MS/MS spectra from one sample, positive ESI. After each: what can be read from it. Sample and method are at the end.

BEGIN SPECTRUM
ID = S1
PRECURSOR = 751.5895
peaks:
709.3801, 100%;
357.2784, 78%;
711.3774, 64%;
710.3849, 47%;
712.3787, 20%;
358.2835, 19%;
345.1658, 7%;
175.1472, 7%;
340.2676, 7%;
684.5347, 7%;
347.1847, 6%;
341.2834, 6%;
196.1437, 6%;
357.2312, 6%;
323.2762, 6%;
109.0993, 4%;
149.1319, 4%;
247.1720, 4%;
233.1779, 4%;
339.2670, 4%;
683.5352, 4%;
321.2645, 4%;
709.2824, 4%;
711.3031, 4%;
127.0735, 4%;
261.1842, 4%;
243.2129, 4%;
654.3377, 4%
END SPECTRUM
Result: Tentative composition C48H79O6+. A better scan would help confirm this. Much of the strong signal is not assigned to this ion. RT 15.1 min.

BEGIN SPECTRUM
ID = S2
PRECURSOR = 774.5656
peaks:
335.2575, 100% <C21H35O3+>;
313.2729, 44% <C19H37O3+>;
364.3236, 38% <C23H42NO2+>;
613.4781, 35%;
261.2224, 32% <C18H29O+>;
336.2589, 20%;
175.1501, 18%;
147.1161, 18%;
149.1345, 17%;
133.1013, 13% <C10H13+>;
333.2455, 13% <C24H31N+•>;
301.2200, 12%;
771.4961, 12%;
135.1202, 11%;
199.1434, 11%;
241.1953, 11% <C18H25+>;
314.2780, 10%;
184.0748, 10%;
369.2449, 10% <C24H33O3+>;
387.2538, 10% <C24H35O4+>;
171.1183, 9%;
161.1299, 9%;
277.2192, 9%;
145.1019, 9% <C11H13+>;
109.0977, 9%;
774.5612, 9% <C42H81NO9P+ precursor>;
479.2962, 8%;
95.0864, 8% <C7H11+>
END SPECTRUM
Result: Tentative composition C42H81NO9P+. Class: Glycerophospholipids. RT 14.6 min.

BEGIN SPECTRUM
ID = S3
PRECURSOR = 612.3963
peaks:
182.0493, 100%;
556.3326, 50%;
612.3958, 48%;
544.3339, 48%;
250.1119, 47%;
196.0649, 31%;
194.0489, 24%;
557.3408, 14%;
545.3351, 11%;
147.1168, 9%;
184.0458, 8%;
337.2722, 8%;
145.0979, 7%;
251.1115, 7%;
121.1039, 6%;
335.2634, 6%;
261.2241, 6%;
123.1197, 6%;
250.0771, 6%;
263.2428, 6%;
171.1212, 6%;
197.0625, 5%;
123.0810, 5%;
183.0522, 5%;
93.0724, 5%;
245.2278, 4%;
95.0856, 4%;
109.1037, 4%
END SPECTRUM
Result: Mass differences fit C4H8 to 556.3326, C5H8 to 544.3339. Small ions: 147.1168 C11H15+, 123.0810 C8H11O+. RT 14.1 min.

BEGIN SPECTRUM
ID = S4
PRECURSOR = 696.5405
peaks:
262.2534, 100% <C18H32N+>;
263.2576, 24%;
516.4799, 16% <C34H62NO2+>;
622.0279, 15%;
552.5287, 14% <C39H68O+•>;
571.4713, 14% <C37H63O4+>;
280.2655, 12% <C18H34NO+>;
263.2321, 12%;
553.5426, 12%;
696.5364, 8% <C40H74NO8+ precursor>;
522.5226, 8% <C34H68NO2+>;
233.2293, 7%;
281.2630, 7%;
368.3318, 7% <C26H42N+>;
135.1177, 7% <C10H15+>;
311.2581, 7% <C19H35O3+>;
245.2205, 7%;
326.2941, 7%;
250.2492, 6%;
257.2223, 6%;
314.2545, 6%;
504.4786, 6% <C33H62NO2+>;
519.5184, 6%;
95.0849, 6% <C7H11+>;
184.0787, 6%;
517.4673, 6%;
262.1894, 6%;
694.5738, 6%
END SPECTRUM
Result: Likely the lipid HexCer 34:3;O2 (C40H73NO8, [M+H]+). RT 14.1 min.

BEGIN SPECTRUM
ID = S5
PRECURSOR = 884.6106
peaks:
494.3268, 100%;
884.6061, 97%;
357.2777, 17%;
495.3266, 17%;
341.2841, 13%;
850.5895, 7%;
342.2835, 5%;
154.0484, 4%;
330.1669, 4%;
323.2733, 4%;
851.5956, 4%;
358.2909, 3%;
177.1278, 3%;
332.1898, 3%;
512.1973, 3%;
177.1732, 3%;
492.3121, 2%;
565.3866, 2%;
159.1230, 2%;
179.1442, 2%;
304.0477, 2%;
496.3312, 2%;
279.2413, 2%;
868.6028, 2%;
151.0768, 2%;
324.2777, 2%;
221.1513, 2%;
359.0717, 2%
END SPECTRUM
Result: The ion is C46H87NNaO13+. Another ion of the same compound would help confirm this. RT 14.5 min.

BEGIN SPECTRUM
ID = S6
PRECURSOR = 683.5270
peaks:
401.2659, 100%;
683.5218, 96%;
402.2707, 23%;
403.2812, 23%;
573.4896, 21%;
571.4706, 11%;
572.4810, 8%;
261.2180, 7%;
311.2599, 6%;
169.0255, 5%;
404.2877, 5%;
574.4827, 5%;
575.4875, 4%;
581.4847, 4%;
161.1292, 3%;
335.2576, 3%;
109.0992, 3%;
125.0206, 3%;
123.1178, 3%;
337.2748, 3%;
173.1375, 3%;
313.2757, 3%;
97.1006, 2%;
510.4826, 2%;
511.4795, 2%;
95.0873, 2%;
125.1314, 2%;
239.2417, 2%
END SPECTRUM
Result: Tentative composition C43H71O6+. A better scan would help confirm this. RT 14.9 min.

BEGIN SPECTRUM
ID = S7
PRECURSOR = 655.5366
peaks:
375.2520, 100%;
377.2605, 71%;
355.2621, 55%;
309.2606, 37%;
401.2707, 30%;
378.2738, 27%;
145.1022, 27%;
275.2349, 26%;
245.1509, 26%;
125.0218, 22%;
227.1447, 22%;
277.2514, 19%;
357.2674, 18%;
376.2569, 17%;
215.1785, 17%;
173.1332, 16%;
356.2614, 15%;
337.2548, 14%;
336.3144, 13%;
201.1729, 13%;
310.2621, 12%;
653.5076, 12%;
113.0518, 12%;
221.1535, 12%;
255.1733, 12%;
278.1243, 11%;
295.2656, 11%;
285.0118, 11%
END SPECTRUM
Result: Tentative composition C42H71O5+. A better scan would help confirm this. RT 14.6 min.

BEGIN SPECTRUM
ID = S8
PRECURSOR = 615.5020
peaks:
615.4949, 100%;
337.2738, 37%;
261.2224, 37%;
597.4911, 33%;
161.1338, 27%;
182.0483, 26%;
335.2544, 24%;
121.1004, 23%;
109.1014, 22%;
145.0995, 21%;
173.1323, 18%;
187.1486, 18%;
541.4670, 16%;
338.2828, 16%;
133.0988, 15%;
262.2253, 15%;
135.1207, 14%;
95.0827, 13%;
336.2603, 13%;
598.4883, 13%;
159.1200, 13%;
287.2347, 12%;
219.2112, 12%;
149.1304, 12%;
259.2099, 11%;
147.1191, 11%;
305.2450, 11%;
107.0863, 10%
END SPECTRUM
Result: Mass differences fit H2O to 597.4911. Small ions: 173.1323 C13H17+, 109.1014 C8H13+, 107.0863 C8H11+. RT 14.1 min.

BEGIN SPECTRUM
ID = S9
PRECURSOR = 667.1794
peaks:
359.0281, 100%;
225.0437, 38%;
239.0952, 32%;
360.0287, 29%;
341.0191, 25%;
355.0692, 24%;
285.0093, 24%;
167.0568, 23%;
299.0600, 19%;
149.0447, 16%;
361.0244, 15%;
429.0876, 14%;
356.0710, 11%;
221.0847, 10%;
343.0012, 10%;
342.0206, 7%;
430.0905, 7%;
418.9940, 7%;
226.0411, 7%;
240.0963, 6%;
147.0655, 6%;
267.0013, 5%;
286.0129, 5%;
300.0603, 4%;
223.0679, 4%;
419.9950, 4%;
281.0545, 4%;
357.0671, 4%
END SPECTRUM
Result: Reads as siloxane background ion. RT 14.4 min.

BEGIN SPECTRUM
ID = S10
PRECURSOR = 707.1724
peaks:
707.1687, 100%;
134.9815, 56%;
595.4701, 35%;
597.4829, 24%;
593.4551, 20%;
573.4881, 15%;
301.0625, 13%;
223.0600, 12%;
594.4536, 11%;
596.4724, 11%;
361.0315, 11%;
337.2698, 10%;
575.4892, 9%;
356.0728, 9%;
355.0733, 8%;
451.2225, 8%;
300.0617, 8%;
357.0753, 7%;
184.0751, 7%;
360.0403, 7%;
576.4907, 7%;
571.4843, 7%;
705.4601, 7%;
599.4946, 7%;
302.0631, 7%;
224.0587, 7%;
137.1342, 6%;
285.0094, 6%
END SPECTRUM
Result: Not annotated. RT 14.4 min.

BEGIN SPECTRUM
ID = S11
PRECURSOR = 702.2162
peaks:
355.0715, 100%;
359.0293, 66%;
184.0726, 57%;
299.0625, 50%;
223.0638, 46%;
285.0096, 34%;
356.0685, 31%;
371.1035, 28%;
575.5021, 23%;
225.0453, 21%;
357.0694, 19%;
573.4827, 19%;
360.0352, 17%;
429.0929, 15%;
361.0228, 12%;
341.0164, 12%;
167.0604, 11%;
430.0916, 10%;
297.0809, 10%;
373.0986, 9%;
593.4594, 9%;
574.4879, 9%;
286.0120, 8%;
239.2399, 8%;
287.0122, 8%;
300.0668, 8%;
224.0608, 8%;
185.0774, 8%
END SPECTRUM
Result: Reads as siloxane background ion. RT 14.4 min.

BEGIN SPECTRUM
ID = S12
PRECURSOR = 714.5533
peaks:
262.2526, 100% <C18H32N+>;
263.2567, 20%;
516.4764, 13% <C34H62NO2+>;
280.2629, 12% <C18H34NO+>;
534.4874, 10% <C34H64NO3+>;
250.2540, 10% <C17H32N+>;
517.4798, 6%;
272.2582, 6% <C16H34NO2+>;
233.2254, 5%;
518.4907, 5%;
245.2272, 5% <C18H29+>;
535.4920, 4%;
504.4749, 3%;
264.2620, 3%;
696.5375, 3%;
251.2553, 2%;
281.2664, 2%;
119.0862, 2%;
121.1004, 2%;
697.5412, 1%;
505.4785, 1%;
273.2620, 1%;
254.2465, 1%
END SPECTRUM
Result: Ion C40H76NO9+, likely [M+H]+ of C40H75NO9; structure open. Class: Sphingolipids. RT 14.1 min.

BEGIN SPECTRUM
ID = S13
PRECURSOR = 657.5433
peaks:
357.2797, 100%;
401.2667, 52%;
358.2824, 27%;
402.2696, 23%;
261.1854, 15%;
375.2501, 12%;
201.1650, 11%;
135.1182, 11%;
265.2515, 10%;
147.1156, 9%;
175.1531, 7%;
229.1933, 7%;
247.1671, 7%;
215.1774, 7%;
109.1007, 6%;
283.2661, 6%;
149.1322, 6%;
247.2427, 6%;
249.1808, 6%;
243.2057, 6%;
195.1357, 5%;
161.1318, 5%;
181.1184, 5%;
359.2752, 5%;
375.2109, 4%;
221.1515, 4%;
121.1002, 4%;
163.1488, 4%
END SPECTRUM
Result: Small ions: 149.1322 C11H17+, 109.1007 C8H13+. RT 14.7 min.

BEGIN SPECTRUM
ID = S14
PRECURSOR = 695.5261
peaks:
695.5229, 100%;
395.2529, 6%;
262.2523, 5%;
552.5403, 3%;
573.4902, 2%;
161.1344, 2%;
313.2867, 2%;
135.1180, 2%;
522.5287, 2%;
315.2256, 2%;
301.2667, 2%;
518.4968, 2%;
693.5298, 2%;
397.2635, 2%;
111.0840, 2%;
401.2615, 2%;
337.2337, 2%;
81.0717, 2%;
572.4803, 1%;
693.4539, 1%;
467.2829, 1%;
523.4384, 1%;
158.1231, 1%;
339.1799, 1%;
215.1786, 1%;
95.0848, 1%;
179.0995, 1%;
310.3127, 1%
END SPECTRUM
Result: Tentative composition C42H72NaO6+. A better scan would help confirm this. RT 14.6 min.

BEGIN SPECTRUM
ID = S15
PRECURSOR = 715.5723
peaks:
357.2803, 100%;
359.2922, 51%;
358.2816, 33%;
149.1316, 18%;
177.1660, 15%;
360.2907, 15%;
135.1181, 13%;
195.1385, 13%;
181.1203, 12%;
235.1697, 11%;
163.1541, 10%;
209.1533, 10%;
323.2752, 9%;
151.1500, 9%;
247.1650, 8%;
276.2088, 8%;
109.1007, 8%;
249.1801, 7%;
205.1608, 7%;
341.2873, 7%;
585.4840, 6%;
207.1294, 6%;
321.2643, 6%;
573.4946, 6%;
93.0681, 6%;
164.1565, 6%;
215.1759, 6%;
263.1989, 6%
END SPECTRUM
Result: Small ions: 109.1007 C8H13+. RT 15.2 min.

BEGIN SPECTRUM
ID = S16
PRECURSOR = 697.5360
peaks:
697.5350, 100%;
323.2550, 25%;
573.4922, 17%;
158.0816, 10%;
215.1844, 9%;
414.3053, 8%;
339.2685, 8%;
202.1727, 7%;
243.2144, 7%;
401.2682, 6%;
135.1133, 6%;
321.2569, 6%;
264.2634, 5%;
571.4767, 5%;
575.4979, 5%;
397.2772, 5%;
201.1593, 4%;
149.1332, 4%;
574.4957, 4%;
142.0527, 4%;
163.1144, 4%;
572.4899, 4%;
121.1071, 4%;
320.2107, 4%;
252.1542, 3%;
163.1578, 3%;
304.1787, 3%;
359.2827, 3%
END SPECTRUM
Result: Small ions: 158.0816 C7H12NO3+, 149.1332 C11H17+. RT 15.1 min.

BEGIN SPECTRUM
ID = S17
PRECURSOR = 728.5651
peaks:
276.2685, 100% <C19H34N+>;
272.2560, 35%;
184.0737, 29% <C9H12O4+•>;
277.2731, 27%;
259.2439, 21% <C19H31+>;
294.2822, 21%;
530.4991, 21%;
368.3127, 17%;
276.2145, 9%;
548.4938, 9%;
323.1951, 9%;
549.5023, 9% <C39H65O+>;
531.5007, 8%;
247.2451, 7%;
147.1168, 7% <C11H15+>;
189.1621, 7%;
248.2387, 7% <C17H30N+>;
602.4575, 6%;
194.9977, 6%;
107.0856, 6% <C8H11+>;
161.1331, 6% <C12H17+>;
278.2625, 6%;
281.1390, 6% <C15H21O5+>;
338.3083, 6%;
135.1153, 6%;
295.2848, 6%;
563.2674, 6%;
619.4656, 6%
END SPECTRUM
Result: Likely the lipid HexCer 35:2;O3 (C41H77NO9, [M+H]+). RT 14.6 min.

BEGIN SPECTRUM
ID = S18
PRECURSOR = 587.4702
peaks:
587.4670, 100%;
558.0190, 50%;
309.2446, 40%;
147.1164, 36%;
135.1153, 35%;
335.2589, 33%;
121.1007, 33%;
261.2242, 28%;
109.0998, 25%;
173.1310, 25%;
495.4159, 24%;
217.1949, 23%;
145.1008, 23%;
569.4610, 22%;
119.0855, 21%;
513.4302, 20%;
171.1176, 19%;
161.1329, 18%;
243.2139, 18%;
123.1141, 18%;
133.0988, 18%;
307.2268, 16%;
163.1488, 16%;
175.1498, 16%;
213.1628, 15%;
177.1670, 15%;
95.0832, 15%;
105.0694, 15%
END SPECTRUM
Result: The ion is C37H63O5+. A better scan would help confirm this. RT 14.5 min.

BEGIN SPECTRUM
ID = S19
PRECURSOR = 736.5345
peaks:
736.5314, 100% <C40H75NNaO9+ precursor>;
554.5065, 9%;
342.2776, 6% <C21H37NNaO+>;
282.2769, 5%;
264.2683, 5% <C18H34N+>;
482.3042, 5%;
555.5182, 4%;
300.2922, 4%;
299.2664, 4%;
536.5079, 3%;
572.5195, 3%;
272.2485, 3%;
119.0869, 3%;
627.4581, 3%;
599.4994, 2% <C37H68NaO4+>;
153.1273, 2% <C10H17O+>;
304.2571, 2%;
283.2787, 2%;
621.4851, 2%;
600.5107, 2%;
465.2872, 2%;
369.8016, 2%;
340.2656, 2% <C23H34NO+>;
134.9837, 2%;
209.1996, 2%;
210.0891, 2%;
339.2474, 2%;
464.2845, 2%
END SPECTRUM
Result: Tentative composition C40H75NNaO9+. A better scan would help confirm this. RT 14.1 min.

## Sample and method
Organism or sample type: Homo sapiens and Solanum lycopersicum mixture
MS platform: maXis
Sample metadata: material: mixture of human serum (NIST SRM 1950), human fecal extracts and tomato seedling extract; serum percent: 20; extract: 70/30 methanol/water, SPE Oasis HLB
Study: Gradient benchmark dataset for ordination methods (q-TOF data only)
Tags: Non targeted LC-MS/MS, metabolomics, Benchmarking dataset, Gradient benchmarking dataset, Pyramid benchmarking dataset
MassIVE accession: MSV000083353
